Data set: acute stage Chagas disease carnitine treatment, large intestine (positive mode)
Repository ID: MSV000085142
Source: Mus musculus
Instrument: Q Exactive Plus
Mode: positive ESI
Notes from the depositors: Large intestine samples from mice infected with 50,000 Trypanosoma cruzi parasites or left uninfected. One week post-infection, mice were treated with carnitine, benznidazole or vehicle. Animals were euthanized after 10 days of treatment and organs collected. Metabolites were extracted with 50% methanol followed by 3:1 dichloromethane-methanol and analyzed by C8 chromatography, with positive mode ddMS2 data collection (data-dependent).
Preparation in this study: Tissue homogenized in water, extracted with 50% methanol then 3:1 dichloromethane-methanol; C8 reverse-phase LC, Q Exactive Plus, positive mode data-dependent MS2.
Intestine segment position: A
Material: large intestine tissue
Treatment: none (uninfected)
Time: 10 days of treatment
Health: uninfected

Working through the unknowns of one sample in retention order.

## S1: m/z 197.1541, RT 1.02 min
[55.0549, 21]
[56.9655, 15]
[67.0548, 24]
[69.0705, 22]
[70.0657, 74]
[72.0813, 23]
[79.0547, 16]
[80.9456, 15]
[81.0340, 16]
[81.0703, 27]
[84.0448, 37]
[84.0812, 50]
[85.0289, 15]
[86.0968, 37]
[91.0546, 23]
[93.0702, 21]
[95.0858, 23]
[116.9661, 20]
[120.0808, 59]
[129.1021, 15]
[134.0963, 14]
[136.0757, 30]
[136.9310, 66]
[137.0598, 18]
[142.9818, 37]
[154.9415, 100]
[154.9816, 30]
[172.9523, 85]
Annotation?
By mass alone: 95.0858 C7H11+, 93.0702 C7H9+, 85.0289 C4H5O2+, 81.0703 C6H9+, 81.0340 C5H5O+, 79.0547 C6H7+, 69.0705 C5H9+, 67.0548 C5H7+, 55.0549 C4H7+.

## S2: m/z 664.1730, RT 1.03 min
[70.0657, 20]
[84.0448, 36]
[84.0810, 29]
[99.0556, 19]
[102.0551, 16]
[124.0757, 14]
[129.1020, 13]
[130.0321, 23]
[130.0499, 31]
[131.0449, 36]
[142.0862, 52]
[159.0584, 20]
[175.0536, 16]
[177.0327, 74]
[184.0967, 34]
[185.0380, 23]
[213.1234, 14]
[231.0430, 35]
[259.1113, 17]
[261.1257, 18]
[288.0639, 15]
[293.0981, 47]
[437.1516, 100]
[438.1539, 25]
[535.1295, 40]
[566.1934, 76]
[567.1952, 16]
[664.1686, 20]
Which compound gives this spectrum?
Neutral losses: C5H7NO3 to 535.1295. By mass alone: 130.0499 C5H8NO3+, 102.0551 C4H8NO2+, 99.0556 C4H7N2O+, 84.0810 C5H10N+, 84.0448 C4H6NO+, 70.0657 C4H8N+. Possible markers: 84.0810 (lysine or pipecolate immonium), 84.0448 (glutamate or glutamine fragment), 70.0657 (proline immonium).

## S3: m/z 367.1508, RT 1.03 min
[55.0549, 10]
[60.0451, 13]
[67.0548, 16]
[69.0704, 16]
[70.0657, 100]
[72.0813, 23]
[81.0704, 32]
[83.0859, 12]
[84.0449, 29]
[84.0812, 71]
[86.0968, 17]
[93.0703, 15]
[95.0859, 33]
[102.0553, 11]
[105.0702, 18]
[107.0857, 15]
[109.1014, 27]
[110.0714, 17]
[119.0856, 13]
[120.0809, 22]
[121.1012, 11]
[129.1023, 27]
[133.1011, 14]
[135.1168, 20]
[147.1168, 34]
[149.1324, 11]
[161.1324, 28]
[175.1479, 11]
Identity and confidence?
By mass alone: 161.1324 C12H17+, 149.1324 C11H17+, 147.1168 C11H15+, 135.1168 C10H15+, 133.1011 C10H13+, 121.1012 C9H13+, 120.0809 C8H10N+, 119.0856 C9H11+, 109.1014 C8H13+, 107.0857 C8H11+, 105.0702 C8H9+, 102.0553 C4H8NO2+, 95.0859 C7H11+, 93.0703 C7H9+, 86.0968 C5H12N+, 84.0812 C5H10N+, 84.0449 C4H6NO+, 83.0859 C6H11+, 81.0704 C6H9+, 72.0813 C4H10N+, 70.0657 C4H8N+, 69.0704 C5H9+, 67.0548 C5H7+, 60.0451 C2H6NO+, 55.0549 C4H7+. Possible markers: 120.0809 (phenylalanine immonium), 86.0968 (leucine or isoleucine immonium), 84.0812 (lysine or pipecolate immonium). Tentative formulas, best first: C17H23N2O7+ 0.22. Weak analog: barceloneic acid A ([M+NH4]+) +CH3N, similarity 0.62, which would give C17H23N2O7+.

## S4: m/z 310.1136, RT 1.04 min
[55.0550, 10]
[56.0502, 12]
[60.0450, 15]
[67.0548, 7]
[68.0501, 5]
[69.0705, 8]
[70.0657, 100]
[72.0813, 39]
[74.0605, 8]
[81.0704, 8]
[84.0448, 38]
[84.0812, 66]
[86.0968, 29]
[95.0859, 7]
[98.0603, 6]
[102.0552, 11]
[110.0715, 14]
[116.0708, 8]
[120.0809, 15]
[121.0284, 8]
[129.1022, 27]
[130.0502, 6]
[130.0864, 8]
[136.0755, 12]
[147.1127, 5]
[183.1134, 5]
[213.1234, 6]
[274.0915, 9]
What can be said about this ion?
Tentatively N-acetylneuraminate, CC(=O)NC1C(O)CC(O)(C(=O)O)OC1C(O)C(O)CO (C11H19NO9, [M+H]+). Estimated probability 0.66.
Peak formulas, by exact mass: m/z 55.0550 C4H7+; m/z 56.0502 C3H6N+; m/z 60.0450 C2H6NO+; m/z 67.0548 C5H7+; m/z 68.0501 C4H6N+; m/z 69.0705 C5H9+; m/z 70.0657 C4H8N+; m/z 72.0813 C4H10N+; m/z 74.0605 C3H8NO+; m/z 81.0704 C6H9+; m/z 84.0448 C4H6NO+; m/z 84.0812 C5H10N+; m/z 86.0968 C5H12N+; m/z 95.0859 C7H11+; m/z 98.0603 C5H8NO+; m/z 102.0552 C4H8NO2+; m/z 116.0708 C5H10NO2+; m/z 120.0809 C8H10N+; m/z 121.0284 C7H5O2+; m/z 130.0502 C5H8NO3+; m/z 130.0864 C6H12NO2+; m/z 136.0755 C8H10NO+; m/z 274.0915 C11H16NO7+ loss of 2 H2O
Possible structures for C11H19NO9 [M+H]+ (probability): N-acetylneuraminate, CC(=O)NC1C(O)CC(O)(C(=O)O)OC1C(O)C(O)CO (66%); Aceneuramic acid, CC(=O)NC(C(O)CC(=O)C(=O)O)C(O)C(O)C(O)CO (9%); none of these (25%)

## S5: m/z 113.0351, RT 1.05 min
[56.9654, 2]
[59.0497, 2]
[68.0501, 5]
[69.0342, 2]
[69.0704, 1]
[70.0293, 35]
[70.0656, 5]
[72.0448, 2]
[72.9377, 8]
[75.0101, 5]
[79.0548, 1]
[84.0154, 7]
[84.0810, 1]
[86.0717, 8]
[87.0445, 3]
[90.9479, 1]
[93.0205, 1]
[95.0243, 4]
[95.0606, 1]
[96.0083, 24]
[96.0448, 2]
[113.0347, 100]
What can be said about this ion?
[M+H]+ of C4H4N2O2, probably Uracil, O=c1cc[nH]c(=O)[nH]1. Estimated probability 0.75.
Peak formulas, by exact mass: m/z 70.0293 C3H4NO+ loss of HNCO; m/z 95.0243 C4H3N2O+ loss of H2O; m/z 96.0083 C4H2NO2+ loss of NH3; m/z 113.0347 C4H5N2O2+ (precursor)
Possible structures for C4H4N2O2 [M+H]+ (probability): Uracil, O=c1cc[nH]c(=O)[nH]1 (75%); none of these (25%)

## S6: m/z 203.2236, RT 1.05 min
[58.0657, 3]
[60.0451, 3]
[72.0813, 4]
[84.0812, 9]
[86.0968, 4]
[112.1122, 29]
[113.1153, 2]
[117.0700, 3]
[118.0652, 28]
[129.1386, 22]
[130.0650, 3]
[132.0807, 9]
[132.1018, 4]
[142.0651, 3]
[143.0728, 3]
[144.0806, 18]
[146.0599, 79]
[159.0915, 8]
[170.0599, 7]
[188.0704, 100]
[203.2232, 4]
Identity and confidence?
The ion is C10H27N4+. Some main peaks are unassigned, so the spectrum may be mixed.

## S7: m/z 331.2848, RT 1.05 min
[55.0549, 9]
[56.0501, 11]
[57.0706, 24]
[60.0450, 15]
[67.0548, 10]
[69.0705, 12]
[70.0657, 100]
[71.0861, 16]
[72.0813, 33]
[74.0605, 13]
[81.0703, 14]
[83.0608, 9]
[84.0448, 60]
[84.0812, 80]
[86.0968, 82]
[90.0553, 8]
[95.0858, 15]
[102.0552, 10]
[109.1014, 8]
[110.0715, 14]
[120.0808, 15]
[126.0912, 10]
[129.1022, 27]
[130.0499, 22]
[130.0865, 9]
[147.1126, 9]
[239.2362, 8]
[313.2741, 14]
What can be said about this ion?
Neutral losses: H2O to 313.2741. By mass alone: 130.0499 C5H8NO3+, 120.0808 C8H10N+, 109.1014 C8H13+, 102.0552 C4H8NO2+, 95.0858 C7H11+, 90.0553 C3H8NO2+, 86.0968 C5H12N+, 84.0812 C5H10N+, 84.0448 C4H6NO+, 83.0608 C4H7N2+, 81.0703 C6H9+, 74.0605 C3H8NO+, 72.0813 C4H10N+, 71.0861 C5H11+, 70.0657 C4H8N+, 69.0705 C5H9+, 67.0548 C5H7+, 60.0450 C2H6NO+, 57.0706 C4H9+, 56.0501 C3H6N+, 55.0549 C4H7+. Possible markers: 120.0808 (phenylalanine immonium), 86.0968 (leucine or isoleucine immonium), 84.0812 (lysine or pipecolate immonium).

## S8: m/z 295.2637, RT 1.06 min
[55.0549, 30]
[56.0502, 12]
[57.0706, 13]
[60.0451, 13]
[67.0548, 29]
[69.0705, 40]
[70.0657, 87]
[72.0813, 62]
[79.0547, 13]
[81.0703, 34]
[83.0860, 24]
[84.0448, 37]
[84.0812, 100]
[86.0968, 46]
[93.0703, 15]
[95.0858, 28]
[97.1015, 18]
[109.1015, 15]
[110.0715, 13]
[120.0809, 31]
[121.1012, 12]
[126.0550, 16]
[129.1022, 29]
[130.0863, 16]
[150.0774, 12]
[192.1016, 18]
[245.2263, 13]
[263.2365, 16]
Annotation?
By mass alone: 121.1012 C9H13+, 109.1015 C8H13+, 97.1015 C7H13+, 95.0858 C7H11+, 93.0703 C7H9+, 86.0968 C5H12N+, 84.0812 C5H10N+, 84.0448 C4H6NO+, 83.0860 C6H11+, 81.0703 C6H9+, 79.0547 C6H7+, 72.0813 C4H10N+, 70.0657 C4H8N+, 69.0705 C5H9+, 67.0548 C5H7+, 60.0451 C2H6NO+, 57.0706 C4H9+, 56.0502 C3H6N+, 55.0549 C4H7+. Possible markers: 86.0968 (leucine or isoleucine immonium), 84.0812 (lysine or pipecolate immonium), 84.0448 (glutamate or glutamine fragment).

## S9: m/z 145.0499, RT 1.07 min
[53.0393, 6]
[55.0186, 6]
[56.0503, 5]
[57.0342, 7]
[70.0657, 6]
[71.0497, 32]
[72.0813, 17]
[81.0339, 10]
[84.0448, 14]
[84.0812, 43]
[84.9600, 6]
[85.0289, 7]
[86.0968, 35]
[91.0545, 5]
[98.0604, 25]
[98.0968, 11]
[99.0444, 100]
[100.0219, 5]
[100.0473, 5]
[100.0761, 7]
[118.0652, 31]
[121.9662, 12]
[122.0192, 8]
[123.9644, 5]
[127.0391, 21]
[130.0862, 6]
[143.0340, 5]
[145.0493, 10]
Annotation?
Neutral losses: H2O to 127.0391, CH2O2 to 99.0444, C2H2O3 to 71.0497. By mass alone: 91.0545 C7H7+, 85.0289 C4H5O2+, 84.0448 C4H6NO+, 81.0339 C5H5O+, 71.0497 C4H7O+, 57.0342 C3H5O+, 55.0186 C3H3O+, 53.0393 C4H5+.

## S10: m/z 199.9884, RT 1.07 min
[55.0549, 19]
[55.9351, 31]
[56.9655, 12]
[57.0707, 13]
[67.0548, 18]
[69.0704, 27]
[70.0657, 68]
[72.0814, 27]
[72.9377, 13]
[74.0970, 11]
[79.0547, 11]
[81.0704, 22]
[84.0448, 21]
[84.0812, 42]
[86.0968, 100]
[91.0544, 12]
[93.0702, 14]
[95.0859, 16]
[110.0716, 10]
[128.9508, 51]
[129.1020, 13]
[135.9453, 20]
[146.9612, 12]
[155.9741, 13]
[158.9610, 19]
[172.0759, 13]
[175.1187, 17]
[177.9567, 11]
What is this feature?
Likely inorganic or metal-containing ion. A better scan would help confirm this. Estimated probability 0.78.

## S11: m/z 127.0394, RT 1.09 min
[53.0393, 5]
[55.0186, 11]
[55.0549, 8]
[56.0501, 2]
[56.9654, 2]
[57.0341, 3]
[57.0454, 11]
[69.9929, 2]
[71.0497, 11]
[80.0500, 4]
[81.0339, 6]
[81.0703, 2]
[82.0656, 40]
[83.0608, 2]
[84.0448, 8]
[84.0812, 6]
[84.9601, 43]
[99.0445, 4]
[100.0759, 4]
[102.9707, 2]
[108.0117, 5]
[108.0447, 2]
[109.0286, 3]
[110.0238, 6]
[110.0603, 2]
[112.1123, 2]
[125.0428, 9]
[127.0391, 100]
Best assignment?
Neutral losses: CH2O2 to 81.0339, C2H2O3 to 53.0393. By mass alone: 99.0445 C5H7O2+, 81.0339 C5H5O+, 71.0497 C4H7O+, 57.0454 C2H5N2+, 57.0341 C3H5O+, 55.0549 C4H7+, 55.0186 C3H3O+, 53.0393 C4H5+.

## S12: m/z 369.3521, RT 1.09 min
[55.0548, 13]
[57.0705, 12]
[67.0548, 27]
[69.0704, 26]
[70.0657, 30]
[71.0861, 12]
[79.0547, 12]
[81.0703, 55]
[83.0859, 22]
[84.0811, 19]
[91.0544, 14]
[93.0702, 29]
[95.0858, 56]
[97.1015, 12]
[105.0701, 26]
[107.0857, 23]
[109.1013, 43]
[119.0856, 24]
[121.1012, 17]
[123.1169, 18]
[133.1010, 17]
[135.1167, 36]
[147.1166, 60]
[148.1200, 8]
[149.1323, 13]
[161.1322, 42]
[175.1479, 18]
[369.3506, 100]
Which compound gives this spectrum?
By mass alone: 161.1322 C12H17+, 149.1323 C11H17+, 147.1166 C11H15+, 135.1167 C10H15+, 133.1010 C10H13+, 123.1169 C9H15+, 121.1012 C9H13+, 119.0856 C9H11+, 109.1013 C8H13+, 107.0857 C8H11+, 105.0701 C8H9+, 97.1015 C7H13+, 95.0858 C7H11+, 93.0702 C7H9+, 91.0544 C7H7+, 84.0811 C5H10N+, 83.0859 C6H11+, 81.0703 C6H9+, 79.0547 C6H7+, 71.0861 C5H11+, 70.0657 C4H8N+, 69.0704 C5H9+, 67.0548 C5H7+, 57.0705 C4H9+, 55.0548 C4H7+. Possible markers: 91.0544 (benzyl or tropylium), 84.0811 (lysine or pipecolate immonium), 70.0657 (proline immonium).

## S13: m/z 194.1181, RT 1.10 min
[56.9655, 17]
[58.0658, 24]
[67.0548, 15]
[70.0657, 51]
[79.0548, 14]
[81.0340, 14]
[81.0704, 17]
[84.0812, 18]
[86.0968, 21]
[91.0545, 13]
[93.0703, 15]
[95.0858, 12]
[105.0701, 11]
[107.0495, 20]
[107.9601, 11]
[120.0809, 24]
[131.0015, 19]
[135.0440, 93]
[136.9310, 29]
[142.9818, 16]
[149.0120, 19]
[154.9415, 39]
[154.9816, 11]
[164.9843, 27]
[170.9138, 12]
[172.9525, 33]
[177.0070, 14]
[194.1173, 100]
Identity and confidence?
Likely formula C11H15NO2 ([M+H]+, ion C11H16NO2+). Estimated probability 0.77.
Peak formulas, by exact mass: m/z 58.0658 C3H8N+; m/z 67.0548 C5H7+; m/z 70.0657 C4H8N+; m/z 79.0548 C6H7+; m/z 81.0340 C5H5O+; m/z 81.0704 C6H9+; m/z 84.0812 C5H10N+; m/z 86.0968 C5H12N+; m/z 91.0545 C7H7+; m/z 93.0703 C7H9+; m/z 95.0858 C7H11+ loss of C4H5NO2; m/z 105.0701 C8H9+ loss of C3H7NO2; m/z 107.0495 C7H7O+ loss of C4H9NO; m/z 120.0809 C8H10N+ loss of C3H6O2; m/z 135.0440 C8H7O2+ loss of C3H9N; m/z 194.1173 C11H16NO2+ (precursor)
Possible structures for C11H15NO2 [M+H]+ (probability): 1,3-Benzodioxolylbutanamine, CCC(N)Cc1ccc2c(c1)OCO2 (15%); 2-(2,3-dihydro-1,4-benzodioxin-3-yl)propan-1-amine, CC(CN)C1COc2ccccc2O1 (7%); 2-(2-aminopropyl)-2,3-dihydro-1-benzofuran-5-ol, CC(N)CC1Cc2cc(O)ccc2O1 (5%); none of these (73%)

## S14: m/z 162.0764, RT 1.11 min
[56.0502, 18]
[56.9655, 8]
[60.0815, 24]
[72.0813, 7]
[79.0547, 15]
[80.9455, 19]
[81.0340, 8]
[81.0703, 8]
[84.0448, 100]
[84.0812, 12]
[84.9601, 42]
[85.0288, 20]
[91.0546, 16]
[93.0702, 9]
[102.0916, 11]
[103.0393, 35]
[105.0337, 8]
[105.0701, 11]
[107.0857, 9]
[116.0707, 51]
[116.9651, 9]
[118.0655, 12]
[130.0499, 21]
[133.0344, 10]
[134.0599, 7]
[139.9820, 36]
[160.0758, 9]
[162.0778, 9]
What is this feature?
Tentatively Glutamic acid gamma methyl ester, COC(=O)CCC(N)C(=O)O (C6H11NO4, [M+H]+). Likely class: Carboxylic acids and derivatives. Estimated probability 0.59.
Peak formulas, by exact mass: m/z 56.0502 C3H6N+; m/z 60.0815 C3H10N+; m/z 72.0813 C4H10N+ loss of C2H2O4; m/z 81.0340 C5H5O+ loss of CH7NO3; m/z 84.0448 C4H6NO+ loss of C2H6O3; m/z 84.0812 C5H10N+ loss of CH2O4; m/z 85.0288 C4H5O2+ loss of C2H7NO2; m/z 103.0393 C4H7O3+ loss of C2H5NO; m/z 116.0707 C5H10NO2+ loss of CH2O2; m/z 130.0499 C5H8NO3+ loss of CH4O; m/z 162.0778 C6H12NO4+ (precursor)
Possible structures for C6H11NO4 [M+H]+ (probability): Glutamic acid gamma methyl ester, COC(=O)CCC(N)C(=O)O (59%); methyl glutamate, COC(=O)C(N)CCC(=O)O (5%); none of these (36%)

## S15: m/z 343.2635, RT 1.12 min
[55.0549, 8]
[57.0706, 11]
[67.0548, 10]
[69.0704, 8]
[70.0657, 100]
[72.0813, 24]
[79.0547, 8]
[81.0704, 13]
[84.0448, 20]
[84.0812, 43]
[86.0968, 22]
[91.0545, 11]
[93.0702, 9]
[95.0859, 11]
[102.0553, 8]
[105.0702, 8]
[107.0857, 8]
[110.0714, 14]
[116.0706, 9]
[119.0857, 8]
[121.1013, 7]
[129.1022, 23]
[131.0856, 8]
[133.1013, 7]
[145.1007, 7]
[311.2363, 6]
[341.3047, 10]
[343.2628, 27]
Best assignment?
By mass alone: 145.1007 C11H13+, 133.1013 C10H13+, 131.0856 C10H11+, 121.1013 C9H13+, 119.0857 C9H11+, 116.0706 C5H10NO2+, 107.0857 C8H11+, 105.0702 C8H9+, 102.0553 C4H8NO2+, 95.0859 C7H11+, 93.0702 C7H9+, 91.0545 C7H7+, 86.0968 C5H12N+, 84.0812 C5H10N+, 84.0448 C4H6NO+, 81.0704 C6H9+, 79.0547 C6H7+, 72.0813 C4H10N+, 70.0657 C4H8N+, 69.0704 C5H9+, 67.0548 C5H7+, 57.0706 C4H9+, 55.0549 C4H7+. Possible markers: 86.0968 (leucine or isoleucine immonium), 84.0812 (lysine or pipecolate immonium), 84.0448 (glutamate or glutamine fragment).

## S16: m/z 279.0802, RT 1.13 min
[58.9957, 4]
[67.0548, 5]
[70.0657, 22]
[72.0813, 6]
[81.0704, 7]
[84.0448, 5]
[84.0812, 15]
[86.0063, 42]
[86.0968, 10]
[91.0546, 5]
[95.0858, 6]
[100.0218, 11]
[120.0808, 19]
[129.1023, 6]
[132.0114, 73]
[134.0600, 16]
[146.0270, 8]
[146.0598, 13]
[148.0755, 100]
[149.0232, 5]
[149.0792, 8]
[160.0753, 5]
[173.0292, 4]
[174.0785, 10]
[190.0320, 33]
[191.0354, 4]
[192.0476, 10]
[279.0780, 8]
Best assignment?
[M+H]+ of C13H14N2O3S, probably O=C(O)C1CSC(Cc2c[nH]c3ccc(O)cc23)N1. Estimated probability 0.70.
Peak formulas, by exact mass: m/z 58.9957 C2H3S+; m/z 67.0548 C5H7+; m/z 70.0657 C4H8N+; m/z 72.0813 C4H10N+; m/z 81.0704 C6H9+; m/z 84.0448 C4H6NO+; m/z 84.0812 C5H10N+; m/z 86.0063 C3H4NS+; m/z 91.0546 C7H7+; m/z 95.0858 C7H11+; m/z 100.0218 C4H6NS+; m/z 120.0808 C8H10N+; m/z 132.0114 C4H6NO2S+; m/z 134.0600 C8H8NO+; m/z 146.0270 C5H8NO2S+; m/z 146.0598 C9H8NO+; m/z 148.0755 C9H10NO+; m/z 149.0232 C8H5O3+; m/z 160.0753 C10H10NO+; m/z 174.0785 C10H10N2O+•; m/z 190.0320 C10H8NOS+ loss of C3H7NO2; m/z 192.0476 C10H10NOS+ loss of C3H5NO2; m/z 279.0780 C13H15N2O3S+ (precursor)
Possible structures for C13H14N2O3S [M+H]+ (probability): O=C(O)C1CSC(Cc2c[nH]c3ccc(O)cc23)N1 (70%); none of these (30%)

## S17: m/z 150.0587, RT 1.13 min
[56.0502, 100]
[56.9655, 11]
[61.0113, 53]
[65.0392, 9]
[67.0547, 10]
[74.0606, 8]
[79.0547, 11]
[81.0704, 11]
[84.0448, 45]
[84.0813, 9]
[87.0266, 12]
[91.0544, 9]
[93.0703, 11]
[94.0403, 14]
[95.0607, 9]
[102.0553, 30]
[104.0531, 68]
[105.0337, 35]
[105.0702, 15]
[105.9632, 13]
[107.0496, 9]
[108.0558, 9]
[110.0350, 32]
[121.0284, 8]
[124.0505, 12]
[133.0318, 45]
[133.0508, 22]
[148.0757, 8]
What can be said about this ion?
Likely Methionine, CSCCC(N)C(=O)O or a close isomer (C5H11NO2S, [M+H]+). Estimated probability 0.72.
Peak formulas, by exact mass: m/z 56.0502 C3H6N+ loss of C2H6O2S; m/z 61.0113 C2H5S+ loss of C3H7NO2; m/z 65.0392 C5H5+ loss of H7NO2S; m/z 67.0547 C5H7+ loss of H5NO2S; m/z 74.0606 C3H8NO+ loss of C2H4OS; m/z 84.0448 C4H6NO+ loss of CH6OS; m/z 84.0813 C5H10N+ loss of H2O2S; m/z 87.0266 C4H7S+ loss of CH5NO2; m/z 102.0553 C4H8NO2+ loss of CH4S; m/z 104.0531 C4H10NS+ loss of CH2O2; m/z 133.0318 C5H9O2S+ loss of NH3
Possible structures for C5H11NO2S [M+H]+ (probability): Methionine, CSCCC(N)C(=O)O (46%); none of these (54%)

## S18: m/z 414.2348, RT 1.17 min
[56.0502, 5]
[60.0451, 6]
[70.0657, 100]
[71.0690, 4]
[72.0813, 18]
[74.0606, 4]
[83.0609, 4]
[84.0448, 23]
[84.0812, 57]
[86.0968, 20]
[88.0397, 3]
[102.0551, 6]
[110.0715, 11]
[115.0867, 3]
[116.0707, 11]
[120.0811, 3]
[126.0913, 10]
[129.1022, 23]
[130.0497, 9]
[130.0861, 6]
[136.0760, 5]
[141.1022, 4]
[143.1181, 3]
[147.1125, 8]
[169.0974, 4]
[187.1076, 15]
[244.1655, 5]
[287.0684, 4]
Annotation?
Likely formula C18H31N5O6 ([M+H]+, ion C18H32N5O6+). A better scan would help confirm this. Estimated probability 0.86.
Peak formulas, by exact mass: m/z 56.0502 C3H6N+; m/z 60.0451 C2H6NO+; m/z 70.0657 C4H8N+; m/z 72.0813 C4H10N+; m/z 83.0609 C4H7N2+; m/z 84.0448 C4H6NO+; m/z 84.0812 C5H10N+; m/z 86.0968 C5H12N+; m/z 102.0551 C4H8NO2+; m/z 110.0715 C5H8N3+; m/z 116.0707 C5H10NO2+; m/z 126.0913 C7H12NO+; m/z 129.1022 C6H13N2O+; m/z 130.0497 C5H8NO3+; m/z 130.0861 C6H12NO2+; m/z 136.0760 C8H10NO+; m/z 147.1125 C6H15N2O2+; m/z 187.1076 C8H15N2O3+; m/z 244.1655 C11H22N3O3+

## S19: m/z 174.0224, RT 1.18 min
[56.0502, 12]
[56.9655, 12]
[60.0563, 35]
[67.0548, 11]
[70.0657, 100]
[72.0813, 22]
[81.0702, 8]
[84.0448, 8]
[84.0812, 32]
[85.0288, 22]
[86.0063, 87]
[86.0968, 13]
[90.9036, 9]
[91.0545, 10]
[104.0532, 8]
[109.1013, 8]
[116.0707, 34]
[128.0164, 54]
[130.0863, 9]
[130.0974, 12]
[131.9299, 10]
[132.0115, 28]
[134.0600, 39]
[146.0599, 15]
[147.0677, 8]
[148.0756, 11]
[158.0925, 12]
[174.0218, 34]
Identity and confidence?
Ion formula probably C6H8NO3S+. This spectrum alone may not be enough to confirm it. Estimated probability 0.68.
Peak formulas, by exact mass: m/z 56.0502 C3H6N+; m/z 67.0548 C5H7+; m/z 70.0657 C4H8N+; m/z 84.0448 C4H6NO+ loss of C2H2O2S; m/z 85.0288 C4H5O2+ loss of C2H3NOS; m/z 86.0063 C3H4NS+ loss of C3H4O3; m/z 128.0164 C5H6NOS+ loss of CH2O2; m/z 132.0115 C4H6NO2S+ loss of C2H2O; m/z 174.0218 C6H8NO3S+ (precursor)
Possible structures for C6H7NO3S [M+H]+ (probability): 7-oxo-4-thia-1-azabicyclo[3.2.0]heptane-2-carboxylic acid, O=C(O)C1CSC2CC(=O)N21 (11%); CC(=O)C1=NC(C(=O)O)CS1 (in silico) (10%); 7-oxo-4-thia-1-azabicyclo[3.2.0]heptane-3-carboxylic acid, O=C(O)C1CN2C(=O)CC2S1 (3%); none of these (76%)
